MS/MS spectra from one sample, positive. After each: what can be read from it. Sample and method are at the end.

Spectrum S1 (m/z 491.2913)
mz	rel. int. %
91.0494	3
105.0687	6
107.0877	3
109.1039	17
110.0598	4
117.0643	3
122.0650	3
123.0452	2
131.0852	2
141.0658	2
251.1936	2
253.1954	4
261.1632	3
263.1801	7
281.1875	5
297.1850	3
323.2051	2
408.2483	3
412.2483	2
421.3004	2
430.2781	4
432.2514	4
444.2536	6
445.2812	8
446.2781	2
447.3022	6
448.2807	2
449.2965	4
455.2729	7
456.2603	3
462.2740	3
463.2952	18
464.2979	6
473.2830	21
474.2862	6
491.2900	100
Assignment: Precursor loses CO to 463.2952, CO2 to 447.3022, CH2O2 to 445.2812. Low-mass fragments fit 131.0852 C10H11+. Eluted at 26.4 min.

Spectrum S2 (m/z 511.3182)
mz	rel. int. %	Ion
109.0987	6
115.0809	3
122.0570	2
169.1060	2
263.1778	5	C20H23+
279.1724	5	C20H23O+
281.1873	9
282.1903	3
305.1870	6
323.1955	3
343.2790	2
376.2263	3
426.2489	3
432.2541	2
443.2663	7	C29H35N2O2+ (loss of CH8O3)
444.2636	7
445.2493	3
447.2974	2
461.2776	24	C29H37N2O3+ (loss of CH6O2)
462.2810	12
463.2972	3
475.2979	2
477.2737	5	C29H37N2O4+ (loss of CH6O)
479.2904	100	C29H39N2O4+ (loss of CH4O)
480.2942	37
481.3102	4
491.2976	3
493.2906	3
496.3031	2
508.3160	2
509.3287	2
Assignment: Best ion formula, uncertain: C30H43N2O5+. Eluted at 25.8 min.

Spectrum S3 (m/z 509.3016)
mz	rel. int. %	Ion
105.0668	3
109.1018	11	C8H13+
253.1988	2
261.1622	2
263.1797	4	C20H23+
281.1942	4
295.2005	2
444.2524	4	C29H34NO3+ (loss of CH7NO2)
445.2690	5
446.2747	2
447.2929	3
455.2763	4	C28H39O5+ (loss of C2H2N2)
461.2780	2
462.2562	3
463.2961	14	C29H39N2O3+ (loss of CH2O2)
464.3034	5
473.2772	14	C30H37N2O3+ (loss of 2 H2O)
474.2893	4
479.2911	9	C29H39N2O4+ (loss of CH2O)
491.2902	100	C30H39N2O4+ (loss of H2O)
492.2943	28
493.2899	7
Assignment: Ion C30H41N2O5+, likely [M+H]+ of C30H40N2O5; structure open. Eluted at 26.4 min.
Candidates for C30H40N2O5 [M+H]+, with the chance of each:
- CCC1CC2CC3C=CC=CC(=O)NCCC(O)C4C(=O)C(=C(O)C=CC=CCC3C2C1C)C(=O)N4C: 14%
- none of these: 86%

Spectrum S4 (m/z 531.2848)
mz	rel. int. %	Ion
440.3180	2
501.2732	24	C29H38N2NaO4+ (loss of CH2O)
502.2774	8
513.2728	100	C30H38N2NaO4+ (loss of H2O)
514.2758	30
515.2844	4
531.2876	17
Assignment: Ion C30H40N2NaO5+, likely [M+Na]+ of C30H40N2O5; structure open. Another ion of the same compound would help confirm this. Eluted at 26.4 min.

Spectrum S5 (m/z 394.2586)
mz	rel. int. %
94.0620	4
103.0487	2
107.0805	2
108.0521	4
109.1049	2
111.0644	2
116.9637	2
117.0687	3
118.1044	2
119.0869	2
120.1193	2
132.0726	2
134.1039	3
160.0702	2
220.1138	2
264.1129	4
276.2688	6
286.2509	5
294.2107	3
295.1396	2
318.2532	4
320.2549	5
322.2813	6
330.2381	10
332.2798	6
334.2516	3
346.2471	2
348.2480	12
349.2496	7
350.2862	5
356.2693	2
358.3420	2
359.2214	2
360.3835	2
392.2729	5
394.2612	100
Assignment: Best ion formula, uncertain: C22H36NO5+. Eluted at 25.3 min.

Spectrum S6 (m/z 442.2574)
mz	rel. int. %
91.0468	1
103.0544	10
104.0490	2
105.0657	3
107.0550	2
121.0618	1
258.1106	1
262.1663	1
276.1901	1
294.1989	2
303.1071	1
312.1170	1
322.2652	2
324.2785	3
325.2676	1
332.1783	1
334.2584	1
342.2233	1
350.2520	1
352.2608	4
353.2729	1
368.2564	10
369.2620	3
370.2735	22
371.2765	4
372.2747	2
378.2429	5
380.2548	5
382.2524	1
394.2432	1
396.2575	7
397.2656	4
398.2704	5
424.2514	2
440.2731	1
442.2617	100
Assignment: Precursor loses C2H2O3 to 368.2564. Low-mass fragments fit 103.0544 C8H7+. Eluted at 25.6 min.

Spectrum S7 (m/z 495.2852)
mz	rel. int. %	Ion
91.0532	2
105.0694	4
109.1012	4	C8H13+
120.0448	2
130.0423	4
263.1770	2
279.1742	2
281.1882	5	C20H25O+
323.2067	2
376.2224	2
386.2046	3
394.2347	5	C25H32NO3+ (loss of C4H7NO2)
404.2201	7	C26H30NO3+ (loss of C3H9NO2)
422.2315	9	C26H32NO4+ (loss of C3H7NO)
423.2367	3
424.2385	2
432.2508	3
441.2511	3
442.2416	5
449.2803	2
459.2647	10	C29H35N2O3+ (loss of 2 H2O)
460.2575	9
461.2538	4
477.2755	100	C29H37N2O4+ (loss of H2O)
478.2784	32
479.2856	8
495.2895	27
Assignment: Ion C29H39N2O5+, likely [M+H]+ of C29H38N2O5; structure open. Eluted at 25.3 min.
Candidates, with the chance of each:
- Ikarugamycin epoxide, CCC1C(C)CC2C3CC4C=CC(O)=C5C(=O)NC(CCCNC(=O)C=CCC4C3C3OC3C12)C5=O as [M+H]+: 14%
- Dihydromaltophilin, CCC1CC2CC3C4CC=CC(=O)NCCC(O)C5NC(=O)C(=C(O)C=CC4CC(O)C3C2C1C)C5=O as [M+H-H2O]+: 10%
- Pactamide B, CCC1=C(CO)C2C(C1)CC1C3CC=CC(=O)NCCCC4NC(=O)C(=C(O)C=CC3CCC12)C4=O as [M+H]+: 4%
- none of these: 72%

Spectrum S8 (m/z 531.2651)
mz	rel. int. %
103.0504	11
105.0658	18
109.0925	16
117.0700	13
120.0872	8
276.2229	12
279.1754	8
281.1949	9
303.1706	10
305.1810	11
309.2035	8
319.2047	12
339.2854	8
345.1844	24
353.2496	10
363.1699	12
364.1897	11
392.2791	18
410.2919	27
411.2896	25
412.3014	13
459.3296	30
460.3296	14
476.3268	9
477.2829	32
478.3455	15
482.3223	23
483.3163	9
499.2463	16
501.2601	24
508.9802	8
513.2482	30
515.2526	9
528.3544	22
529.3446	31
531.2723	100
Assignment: Precursor loses H2O to 513.2482. Low-mass fragments fit 117.0700 C9H9+. Eluted at 25.7 min.

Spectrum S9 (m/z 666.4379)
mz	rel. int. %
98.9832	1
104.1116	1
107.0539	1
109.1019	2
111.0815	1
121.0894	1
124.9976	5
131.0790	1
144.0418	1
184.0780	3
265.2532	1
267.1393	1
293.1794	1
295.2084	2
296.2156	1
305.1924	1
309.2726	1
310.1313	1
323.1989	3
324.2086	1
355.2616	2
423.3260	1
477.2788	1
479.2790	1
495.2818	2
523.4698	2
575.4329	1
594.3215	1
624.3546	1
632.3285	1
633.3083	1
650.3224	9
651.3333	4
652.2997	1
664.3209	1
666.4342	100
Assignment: Low-mass fragments fit 111.0815 C7H11O+, 109.1019 C8H13+. Eluted at 25.2 min.

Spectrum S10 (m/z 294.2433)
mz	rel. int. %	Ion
94.0711	7
95.0929	4
98.9794	7
105.0814	5
106.0264	4
108.0801	4	C7H10N+ (loss of C11H22O2)
110.0537	4
112.0768	4	C6H10NO+ (loss of C12H22O)
112.1540	2
116.0513	3
117.0699	4	C9H9+ (loss of C9H23NO2)
118.0185	5
118.9667	4
122.0723	3
126.0992	6
128.0595	5
135.9684	3
264.9389	2
266.0463	4
266.1285	3
266.2463	74	C17H32NO+ (loss of CO)
267.2528	18
268.2458	3
277.2274	7
278.2328	4
294.2421	100	C18H32NO2+ precursor
Assignment: Best ion formula, uncertain: C18H32NO2+. Eluted at 25.9 min.

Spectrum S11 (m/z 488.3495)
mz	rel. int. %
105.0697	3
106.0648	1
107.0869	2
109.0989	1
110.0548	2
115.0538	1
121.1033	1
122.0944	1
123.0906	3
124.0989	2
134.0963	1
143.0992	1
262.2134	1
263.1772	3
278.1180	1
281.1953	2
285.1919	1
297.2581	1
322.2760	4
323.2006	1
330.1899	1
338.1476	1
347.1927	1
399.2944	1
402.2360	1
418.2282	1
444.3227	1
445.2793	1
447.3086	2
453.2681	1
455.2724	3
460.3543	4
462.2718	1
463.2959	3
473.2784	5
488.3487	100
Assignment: Precursor loses CO to 460.3543. Low-mass fragments fit 134.0963 C9H12N+, 105.0697 C8H9+. Eluted at 26.5 min.

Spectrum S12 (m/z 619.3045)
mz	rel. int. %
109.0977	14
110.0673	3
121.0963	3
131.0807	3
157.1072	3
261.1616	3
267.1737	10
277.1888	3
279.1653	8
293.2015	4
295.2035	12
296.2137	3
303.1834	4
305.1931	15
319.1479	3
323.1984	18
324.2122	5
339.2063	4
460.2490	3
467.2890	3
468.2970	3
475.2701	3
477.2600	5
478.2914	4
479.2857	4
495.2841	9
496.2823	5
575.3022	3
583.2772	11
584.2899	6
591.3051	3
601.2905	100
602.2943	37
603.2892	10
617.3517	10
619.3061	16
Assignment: Precursor loses H2O to 601.2905, 2 H2O to 583.2772. Eluted at 25.0 min.

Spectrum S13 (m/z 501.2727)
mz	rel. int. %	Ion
91.0527	2
101.0671	2
107.0482	1	C7H7O+
110.1033	1
122.0671	1
131.0444	1
133.0850	1
136.0796	1
137.1133	1
140.0229	1
266.1833	1
283.2169	1	C19H27N2+
285.1635	1	C22H21+
287.0783	1	C16H12N2NaO2+
291.2350	3
292.2306	2
315.1873	2	C22H23N2+ (loss of C7H15NaO4)
348.1580	1
348.3874	1
350.3056	1
359.2086	12
360.2088	3
376.2031	1
391.2029	1
422.3457	2
423.3623	1
428.1795	1	C25H27NNaO4+ (loss of C4H11N)
430.2578	1
456.4263	1
465.3020	1
483.2572	3	C29H36N2NaO3+ (loss of H2O)
484.2646	2
485.3404	5
486.3750	1
499.3174	2
501.2719	100	C29H38N2NaO4+ precursor
Assignment: Ion C29H38N2NaO4+, likely [M+Na]+ of C29H38N2O4; structure open. Another ion of the same compound would help confirm this. Eluted at 25.6 min.

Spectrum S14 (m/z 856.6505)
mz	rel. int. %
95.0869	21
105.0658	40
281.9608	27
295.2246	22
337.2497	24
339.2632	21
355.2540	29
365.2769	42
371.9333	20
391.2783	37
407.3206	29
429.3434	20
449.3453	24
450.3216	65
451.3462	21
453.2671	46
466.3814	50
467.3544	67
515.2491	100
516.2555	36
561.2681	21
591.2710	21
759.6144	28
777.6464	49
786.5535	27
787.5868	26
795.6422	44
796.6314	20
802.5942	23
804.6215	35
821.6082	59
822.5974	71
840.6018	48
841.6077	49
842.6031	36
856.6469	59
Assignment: Precursor loses H2O + NH3 to 821.6082. Eluted at 25.4 min.

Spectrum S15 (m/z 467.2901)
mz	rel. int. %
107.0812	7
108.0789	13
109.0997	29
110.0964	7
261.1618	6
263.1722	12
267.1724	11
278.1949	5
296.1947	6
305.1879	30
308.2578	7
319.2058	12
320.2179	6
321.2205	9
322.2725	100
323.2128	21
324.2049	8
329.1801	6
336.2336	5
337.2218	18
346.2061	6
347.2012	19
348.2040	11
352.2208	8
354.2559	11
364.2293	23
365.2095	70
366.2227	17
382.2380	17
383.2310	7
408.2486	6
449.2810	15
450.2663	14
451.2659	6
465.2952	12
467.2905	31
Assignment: Candidate ion formulas, none certain: C28H39N2O4+ (score 0.71, explains 96%). Top candidate: [M+H]+ of C28H38N2O4. If C28H39N2O4+: fragments: 450.2663 C28H36NO4+, 449.2810 C28H37N2O3+, 408.2486 C26H34NO3+, 382.2380 C24H32NO3+, 366.2227 C27H28N+, 365.2095 C24H29O3+, 364.2293 C24H30NO2+, 347.2012 C24H27O2+, 336.2336 C23H30NO+, 323.2128 C21H27N2O+, 321.2205 C23H29O+, 320.2179 C19H30NO3+, 319.2058 C23H27O+, 308.2578 C19H34NO2+, 305.1879 C22H25O+, 267.1724 C19H23O+, 263.1722 C15H23N2O2+, 261.1618 C20H21+, 110.0964 C7H12N+, 109.0997 C8H13+, 108.0789 C7H10N+, 107.0812 C3H11N2O2+. Eluted at 25.1 min.

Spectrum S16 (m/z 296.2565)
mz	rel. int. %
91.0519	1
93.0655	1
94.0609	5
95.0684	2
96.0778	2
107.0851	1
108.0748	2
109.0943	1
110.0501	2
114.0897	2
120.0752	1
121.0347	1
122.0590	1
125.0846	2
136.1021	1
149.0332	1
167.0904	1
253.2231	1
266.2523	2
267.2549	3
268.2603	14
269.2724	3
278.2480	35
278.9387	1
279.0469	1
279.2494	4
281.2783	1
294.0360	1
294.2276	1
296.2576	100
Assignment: Candidate ion formulas, none certain: C18H34NO2+ (score 0.82, explains 41%). Top candidate: [M+H]+ of C18H33NO2. If C18H34NO2+: peaks explained: 278.2480 C18H32NO+, 268.2603 C17H34NO+, 114.0897 C6H12NO+. Precursor loses CO to 268.2603. Eluted at 25.0 min.

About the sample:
Species: Bacillus subtilis
MS platform: micrOTOF-Q II
Run details: extract: ethyl acetate; material: bacterial culture extract; medium: A1 liquid medium; insecticidal activity class: C; method: C18 reverse phase, ESI positive, micrOTOF-Q II
Study: Dataset Creation from GNPS Molcular Networking
Tags: Marine, Bacteria
Accession: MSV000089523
